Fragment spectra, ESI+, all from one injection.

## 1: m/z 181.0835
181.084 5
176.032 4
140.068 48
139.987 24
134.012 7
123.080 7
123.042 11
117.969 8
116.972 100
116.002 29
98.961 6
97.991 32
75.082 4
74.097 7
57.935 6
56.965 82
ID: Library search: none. No confident formula. Retention time: 6.6 min.

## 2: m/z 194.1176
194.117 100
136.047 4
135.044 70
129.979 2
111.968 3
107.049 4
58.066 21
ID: [M]+ of C11H16NO2; best candidate, uncertain: (4-carboxyphenyl)methyl-trimethylazanium, C[N+](C)(C)Cc1ccc(C(=O)O)cc1. Confidence 0.58. Retention time: 6.6 min.
Structure candidates for C11H16NO2 [M]+, most likely first: (4-carboxyphenyl)methyl-trimethylazanium, C[N+](C)(C)Cc1ccc(C(=O)O)cc1, p=0.58; (3-carboxyphenyl)methyl-trimethylazanium, C[N+](C)(C)Cc1cccc(C(=O)O)c1, p=0.06; none of these, p=0.36
Peaks: 194.117 C11H16NO2+ (precursor); 135.044 C8H7O2+ loss of C3H9N; 107.049 C7H7O+ loss of C4H9NO; 58.066 C3H8N+ loss of C8H8O2

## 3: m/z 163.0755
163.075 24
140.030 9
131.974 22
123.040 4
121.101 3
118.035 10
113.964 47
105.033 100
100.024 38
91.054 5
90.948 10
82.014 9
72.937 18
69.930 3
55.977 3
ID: Ion formula C10H11O2+; adduct and structure open. Some main peaks are unassigned, so the spectrum may be mixed. Retention time: 6.5 min.

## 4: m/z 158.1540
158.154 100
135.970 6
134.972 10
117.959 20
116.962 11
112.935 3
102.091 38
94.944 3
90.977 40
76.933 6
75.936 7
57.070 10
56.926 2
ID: Likely formula C9H19NO ([M+H]+, ion C9H20NO+). Retention time: 7.1 min.

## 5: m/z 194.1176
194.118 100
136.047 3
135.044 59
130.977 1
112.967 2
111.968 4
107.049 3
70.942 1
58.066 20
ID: [M]+ of C11H16NO2; best candidate, uncertain: (4-carboxyphenyl)methyl-trimethylazanium, C[N+](C)(C)Cc1ccc(C(=O)O)cc1. Confidence 0.58. Retention time: 7.1 min.
Structure candidates for C11H16NO2 [M]+, most likely first: (4-carboxyphenyl)methyl-trimethylazanium, C[N+](C)(C)Cc1ccc(C(=O)O)cc1, p=0.58; (3-carboxyphenyl)methyl-trimethylazanium, C[N+](C)(C)Cc1cccc(C(=O)O)c1, p=0.06; none of these, p=0.36
Peaks: 194.118 C11H16NO2+ (precursor); 135.044 C8H7O2+ loss of C3H9N; 107.049 C7H7O+ loss of C4H9NO; 58.066 C3H8N+ loss of C8H8O2

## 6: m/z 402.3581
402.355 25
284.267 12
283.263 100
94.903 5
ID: Best ion formula, uncertain: C23H48NO4+. Confidence 0.79. Retention time: 6.7 min.
Peaks: 402.355 C23H48NO4+ (precursor); 283.263 C18H35O2+ loss of C5H13NO2

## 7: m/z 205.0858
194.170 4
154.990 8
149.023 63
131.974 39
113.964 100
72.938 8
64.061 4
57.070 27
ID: Ion formula C12H13O3+; adduct and structure open. Some main peaks are unassigned, so the spectrum may be mixed. Retention time: 6.7 min.

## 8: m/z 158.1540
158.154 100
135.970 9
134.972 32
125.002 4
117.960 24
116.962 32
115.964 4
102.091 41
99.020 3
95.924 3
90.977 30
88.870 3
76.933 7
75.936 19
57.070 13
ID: Likely formula C9H19NO ([M+H]+, ion C9H20NO+). Retention time: 6.6 min.

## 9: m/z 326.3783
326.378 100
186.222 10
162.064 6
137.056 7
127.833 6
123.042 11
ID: Ion formula C22H48N+; adduct and structure open. Retention time: 7.4 min.

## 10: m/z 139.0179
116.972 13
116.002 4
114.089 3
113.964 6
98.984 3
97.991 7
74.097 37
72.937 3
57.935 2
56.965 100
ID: Reads as inorganic or metal-containing ion. Confidence 0.80. Retention time: 6.5 min.

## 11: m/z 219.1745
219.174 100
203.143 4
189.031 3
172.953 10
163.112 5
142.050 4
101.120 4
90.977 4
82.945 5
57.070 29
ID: Likely formula C15H22O ([M+H]+, ion C15H23O+). Confidence 0.87. Retention time: 6.6 min.
Structure candidates for C15H22O [M+H]+, most likely first: 3,5-Di-tert-butylbenzaldehyde, CC(C)(C)c1cc(C=O)cc(C(C)(C)C)c1, p=0.40; none of these, p=0.60
Peaks: 219.174 C15H23O+ (precursor); 203.143 C14H19O+ loss of CH4; 163.112 C11H15O+ loss of C4H8; 57.070 C4H9+ loss of C11H14O

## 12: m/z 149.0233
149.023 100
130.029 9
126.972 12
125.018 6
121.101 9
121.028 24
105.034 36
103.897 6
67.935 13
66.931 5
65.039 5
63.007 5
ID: Ion formula C8H5O3+; adduct and structure open. Retention time: 7.2 min.

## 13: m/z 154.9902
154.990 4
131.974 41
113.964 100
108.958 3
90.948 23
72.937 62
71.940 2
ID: Reads as inorganic or metal-containing ion. Confidence 0.80. Retention time: 6.7 min.

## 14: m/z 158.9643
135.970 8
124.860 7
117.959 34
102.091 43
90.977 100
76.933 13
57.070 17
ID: Reads as inorganic or metal-containing ion. This scan alone may not settle the call. Confidence 0.78. Retention time: 7.6 min.

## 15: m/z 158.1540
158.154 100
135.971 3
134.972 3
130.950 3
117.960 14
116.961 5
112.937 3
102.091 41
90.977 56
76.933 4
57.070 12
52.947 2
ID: Likely formula C9H19NO ([M+H]+, ion C9H20NO+). Retention time: 7.6 min.

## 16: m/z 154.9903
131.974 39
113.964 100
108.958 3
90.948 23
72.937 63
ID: Reads as inorganic or metal-containing ion. Confidence 0.80. Retention time: 7.2 min.

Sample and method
Acquired on: Q Exactive
This injection: method: C18 reverse phase, positive ESI, Q Exactive; run type: standard
Data set: ONR Primary Bile acids
